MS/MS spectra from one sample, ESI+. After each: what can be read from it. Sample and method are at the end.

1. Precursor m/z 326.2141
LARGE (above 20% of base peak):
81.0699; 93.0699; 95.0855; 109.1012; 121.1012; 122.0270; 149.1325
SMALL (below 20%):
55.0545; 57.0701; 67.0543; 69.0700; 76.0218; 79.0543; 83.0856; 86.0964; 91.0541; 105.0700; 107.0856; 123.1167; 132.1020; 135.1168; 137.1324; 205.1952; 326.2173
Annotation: Likely S-farnesylcysteine, CC(C)=CCCC(C)=CCCC(C)=CCSCC(N)C(=O)O (C18H31NO2S, [M+H]+). Likely class: Prenol lipids. It comes off at 166 s.
Ranked candidates for C18H31NO2S [M+H]+: S-farnesylcysteine, CC(C)=CCCC(C)=CCCC(C)=CCSCC(N)C(=O)O, p=0.70; CC(C)=CCCC(C)=CCCC(C)=CCNC(CS)C(=O)O, p=0.08; not listed, p=0.22

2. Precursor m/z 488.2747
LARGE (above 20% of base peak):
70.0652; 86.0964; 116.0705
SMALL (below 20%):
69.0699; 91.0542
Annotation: Tentative composition C26H38N3O6+. Likely class: Carboxylic acids and derivatives. It comes off at 167 s.

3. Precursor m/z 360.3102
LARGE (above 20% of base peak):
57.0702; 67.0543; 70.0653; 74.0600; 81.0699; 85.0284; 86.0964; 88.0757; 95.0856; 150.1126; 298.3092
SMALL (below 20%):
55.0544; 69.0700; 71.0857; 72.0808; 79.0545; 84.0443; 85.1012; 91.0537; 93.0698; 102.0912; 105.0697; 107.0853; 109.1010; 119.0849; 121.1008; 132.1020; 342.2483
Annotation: Ion formula C20H42NO4+; adduct and structure open. A better scan would help confirm this. It comes off at 168 s.

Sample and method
Mass spectrometer: Q Exactive
Preparation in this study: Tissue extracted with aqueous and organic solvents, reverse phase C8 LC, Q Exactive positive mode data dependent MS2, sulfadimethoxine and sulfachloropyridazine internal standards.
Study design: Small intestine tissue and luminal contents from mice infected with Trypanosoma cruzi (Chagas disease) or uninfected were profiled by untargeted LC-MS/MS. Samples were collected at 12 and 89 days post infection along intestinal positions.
Run type: pooled QC
Method: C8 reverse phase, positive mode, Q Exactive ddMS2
Project: Mice GIMap Small-Intestine Positive
